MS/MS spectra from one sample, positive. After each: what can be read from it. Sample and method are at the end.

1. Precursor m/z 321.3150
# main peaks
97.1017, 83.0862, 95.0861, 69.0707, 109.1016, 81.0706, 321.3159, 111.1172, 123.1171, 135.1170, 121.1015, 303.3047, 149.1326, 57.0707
Ion C22H41O+, likely [M+H-H2O]+ of C22H42O2; structure open. Likely class: Fatty Acyls. RT 7.7 min.
Peaks: 57.0707 = C4H9+; 69.0707 = C5H9+; 81.0706 = C6H9+; 83.0862 = C6H11+; 95.0861 = C7H11+; 97.1017 = C7H13+; 109.1016 = C8H13+; 111.1172 = C8H15+; 121.1015 = C9H13+; 123.1171 = C9H15+; 135.1170 = C10H15+; 149.1326 = C11H17+; 303.3047 = C22H39+; 321.3159 = precursor

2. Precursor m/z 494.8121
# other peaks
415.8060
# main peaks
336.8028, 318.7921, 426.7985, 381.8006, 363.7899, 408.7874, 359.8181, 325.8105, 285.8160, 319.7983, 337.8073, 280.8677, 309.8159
Reads as inorganic or metal-containing ion. RT 7.7 min.

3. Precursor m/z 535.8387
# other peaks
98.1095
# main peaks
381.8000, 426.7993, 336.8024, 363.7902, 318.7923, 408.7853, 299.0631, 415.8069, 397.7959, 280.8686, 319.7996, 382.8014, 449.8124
Reads as inorganic or metal-containing ion. RT 7.7 min.

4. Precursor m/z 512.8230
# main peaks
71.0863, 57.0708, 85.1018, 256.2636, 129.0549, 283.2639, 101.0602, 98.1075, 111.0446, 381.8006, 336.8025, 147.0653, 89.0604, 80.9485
By mass alone: 129.0549 C6H9O3+, 111.0446 C6H7O2+, 101.0602 C5H9O2+, 89.0604 C4H9O2+, 85.1018 C6H13+, 71.0863 C5H11+, 57.0708 C4H9+. RT 7.7 min.

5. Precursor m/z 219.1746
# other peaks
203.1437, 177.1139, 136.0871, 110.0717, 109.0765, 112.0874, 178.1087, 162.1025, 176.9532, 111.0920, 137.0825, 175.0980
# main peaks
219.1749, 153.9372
Tentative composition C15H23O+. RT 7.7 min.

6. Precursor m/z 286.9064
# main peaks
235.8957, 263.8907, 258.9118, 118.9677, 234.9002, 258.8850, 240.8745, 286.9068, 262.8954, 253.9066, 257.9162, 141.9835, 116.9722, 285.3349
Reads as inorganic or metal-containing ion. RT 7.7 min.

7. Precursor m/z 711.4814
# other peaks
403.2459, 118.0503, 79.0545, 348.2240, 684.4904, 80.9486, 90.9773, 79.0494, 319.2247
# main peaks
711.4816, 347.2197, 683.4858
Tentative composition C41H68NaO8+. RT 7.7 min.
Peaks: 79.0545 = C6H7+; 319.2247 = C18H32NaO3+; 347.2197 = C19H32NaO4+; 403.2459 = C22H36NaO5+; 683.4858 = C40H68NaO7+; 711.4816 = precursor

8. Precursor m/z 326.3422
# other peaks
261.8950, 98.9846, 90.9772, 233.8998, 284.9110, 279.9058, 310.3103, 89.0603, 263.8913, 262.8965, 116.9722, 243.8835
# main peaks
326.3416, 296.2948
By mass alone: 89.0603 C4H9O2+. RT 7.8 min.

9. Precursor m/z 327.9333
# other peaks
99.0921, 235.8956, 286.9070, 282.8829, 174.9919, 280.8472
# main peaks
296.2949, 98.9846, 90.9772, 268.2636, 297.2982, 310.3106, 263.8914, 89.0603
By mass alone: 99.0921 C5H11N2+, 89.0603 C4H9O2+. RT 7.8 min.

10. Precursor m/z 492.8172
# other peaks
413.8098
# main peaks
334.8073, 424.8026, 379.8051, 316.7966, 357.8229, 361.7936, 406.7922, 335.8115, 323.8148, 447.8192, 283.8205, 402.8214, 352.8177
Reads as inorganic or metal-containing ion. RT 7.8 min.

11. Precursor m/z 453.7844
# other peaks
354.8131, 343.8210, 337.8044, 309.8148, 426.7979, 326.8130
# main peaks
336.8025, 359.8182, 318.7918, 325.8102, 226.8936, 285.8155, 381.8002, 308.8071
Reads as inorganic or metal-containing ion. RT 7.8 min.

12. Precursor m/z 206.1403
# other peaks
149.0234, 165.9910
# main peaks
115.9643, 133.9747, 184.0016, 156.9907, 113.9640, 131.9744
Tentative composition C10H16N5+. The call may need more than this one scan. Some main peaks are unassigned, so the spectrum may be mixed. RT 7.8 min.

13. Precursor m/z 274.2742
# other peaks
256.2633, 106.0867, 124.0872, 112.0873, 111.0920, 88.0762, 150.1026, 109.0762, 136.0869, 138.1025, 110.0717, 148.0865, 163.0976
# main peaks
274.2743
Ion formula C16H36NO2+; adduct and structure open. RT 7.8 min.

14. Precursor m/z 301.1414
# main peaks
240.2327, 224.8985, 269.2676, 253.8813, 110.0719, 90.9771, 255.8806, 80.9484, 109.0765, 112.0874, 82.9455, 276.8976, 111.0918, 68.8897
Tentative composition C16H22NaO4+. Possibly formed in the source. RT 7.9 min.

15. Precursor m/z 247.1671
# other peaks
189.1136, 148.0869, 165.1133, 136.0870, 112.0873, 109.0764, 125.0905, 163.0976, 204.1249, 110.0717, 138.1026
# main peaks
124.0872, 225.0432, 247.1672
Tentative composition C12H19N6+. This scan alone may not settle the call. RT 8.0 min.
Peaks: 109.0764 = C6H9N2+; 110.0717 = C5H8N3+; 112.0873 = C5H10N3+; 124.0872 = C6H10N3+; 136.0870 = C7H10N3+; 138.1026 = C7H12N3+; 148.0869 = C8H10N3+; 163.0976 = C8H11N4+; 165.1133 = C8H13N4+; 189.1136 = C10H13N4+; 204.1249 = C10H14N5+; 247.1672 = precursor

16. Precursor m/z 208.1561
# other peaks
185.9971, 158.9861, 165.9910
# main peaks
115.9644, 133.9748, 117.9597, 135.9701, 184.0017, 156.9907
Tentative composition C10H18N5+. The call may need more than this one scan. Some main peaks are unassigned, so the spectrum may be mixed. RT 8.0 min.

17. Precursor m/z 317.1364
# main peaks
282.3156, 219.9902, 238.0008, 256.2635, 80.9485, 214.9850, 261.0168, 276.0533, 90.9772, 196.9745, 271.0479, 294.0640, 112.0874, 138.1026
By mass alone: 138.1026 C7H12N3+, 112.0874 C5H10N3+. RT 8.0 min.

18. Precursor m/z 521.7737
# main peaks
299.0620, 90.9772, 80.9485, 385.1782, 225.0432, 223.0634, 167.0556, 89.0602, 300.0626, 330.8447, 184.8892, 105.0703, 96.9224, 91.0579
By mass alone: 105.0703 C8H9+, 89.0602 C4H9O2+. RT 8.0 min.

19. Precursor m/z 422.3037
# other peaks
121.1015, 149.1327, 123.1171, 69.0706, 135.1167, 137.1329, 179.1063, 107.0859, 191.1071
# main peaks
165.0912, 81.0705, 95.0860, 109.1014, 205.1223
Ranked ion formulas (unconfirmed): C28H40NO2+ 0.20. By mass alone: 149.1327 C11H17+, 137.1329 C10H17+, 135.1167 C10H15+, 123.1171 C9H15+, 121.1015 C9H13+, 109.1014 C8H13+, 107.0859 C8H11+, 95.0860 C7H11+, 81.0705 C6H9+, 69.0706 C5H9+. RT 8.0 min.

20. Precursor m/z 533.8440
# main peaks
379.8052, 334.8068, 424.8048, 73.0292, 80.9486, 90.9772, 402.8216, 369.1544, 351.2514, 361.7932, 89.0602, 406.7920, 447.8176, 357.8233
Reads as inorganic or metal-containing ion. RT 8.0 min.

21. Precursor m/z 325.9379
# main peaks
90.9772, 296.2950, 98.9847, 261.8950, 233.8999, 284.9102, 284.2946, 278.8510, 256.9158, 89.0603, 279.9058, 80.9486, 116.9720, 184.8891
Reads as inorganic or metal-containing ion. RT 8.0 min.

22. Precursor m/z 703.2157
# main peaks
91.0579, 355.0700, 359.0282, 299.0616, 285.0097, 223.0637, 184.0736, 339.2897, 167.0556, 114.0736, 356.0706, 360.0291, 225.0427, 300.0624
Reads as siloxane background ion. RT 8.0 min.

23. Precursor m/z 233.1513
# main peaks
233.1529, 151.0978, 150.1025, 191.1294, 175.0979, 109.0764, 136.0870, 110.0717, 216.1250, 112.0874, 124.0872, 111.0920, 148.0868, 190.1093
Tentative composition C11H17N6+. The call may need more than this one scan. RT 8.0 min.
Peaks: 109.0764 = C6H9N2+; 110.0717 = C5H8N3+; 111.0920 = C6H11N2+; 112.0874 = C5H10N3+; 124.0872 = C6H10N3+; 136.0870 = C7H10N3+; 148.0868 = C8H10N3+; 150.1025 = C8H12N3+; 151.0978 = C7H11N4+; 175.0979 = C9H11N4+; 190.1093 = C9H12N5+; 191.1294 = C10H15N4+; 216.1250 = C11H14N5+; 233.1529 = precursor

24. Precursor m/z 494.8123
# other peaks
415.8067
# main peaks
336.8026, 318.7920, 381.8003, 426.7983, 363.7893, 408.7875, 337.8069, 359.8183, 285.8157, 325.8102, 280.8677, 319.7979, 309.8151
Reads as inorganic or metal-containing ion. RT 8.1 min.

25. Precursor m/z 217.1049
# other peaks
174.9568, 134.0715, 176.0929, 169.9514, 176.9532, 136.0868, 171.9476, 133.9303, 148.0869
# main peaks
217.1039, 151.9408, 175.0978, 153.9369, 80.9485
By mass alone: 148.0869 C8H10N3+, 136.0868 C7H10N3+, 134.0715 C7H8N3+. RT 8.1 min.

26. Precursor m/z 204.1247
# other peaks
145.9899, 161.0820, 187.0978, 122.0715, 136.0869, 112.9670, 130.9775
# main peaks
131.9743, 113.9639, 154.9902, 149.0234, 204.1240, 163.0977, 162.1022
Tentative composition C10H14N5+. The call may need more than this one scan. Some main peaks are unassigned, so the spectrum may be mixed. RT 8.1 min.

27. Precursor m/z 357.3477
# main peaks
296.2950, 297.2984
Tentative composition C21H45N2O2+. RT 8.1 min.
Peaks: 296.2950 = C19H38NO+
Possible structures for C21H44N2O2 [M+H]+ (probability): 3-(hexadecanoylamino)-N,N-dimethylpropan-1-amine oxide, CCCCCCCCCCCCCCCC(=O)NCCC[N+](C)(C)[O-] 43%; not listed 57%

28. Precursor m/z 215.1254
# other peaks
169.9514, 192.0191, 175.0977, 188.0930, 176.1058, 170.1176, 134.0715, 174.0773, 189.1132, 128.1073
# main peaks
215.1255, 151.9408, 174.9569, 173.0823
By mass alone: 134.0715 C7H8N3+. RT 8.1 min.

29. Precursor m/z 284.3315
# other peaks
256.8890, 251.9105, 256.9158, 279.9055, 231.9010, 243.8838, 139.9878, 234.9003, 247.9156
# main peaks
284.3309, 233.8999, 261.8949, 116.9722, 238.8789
Reads as inorganic or metal-containing ion. RT 8.1 min.

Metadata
Species: Mus musculus
MS platform: Q Exactive Plus
Run details: material: cells; treatment: acetamiprid; strain: Neuro-2a
Data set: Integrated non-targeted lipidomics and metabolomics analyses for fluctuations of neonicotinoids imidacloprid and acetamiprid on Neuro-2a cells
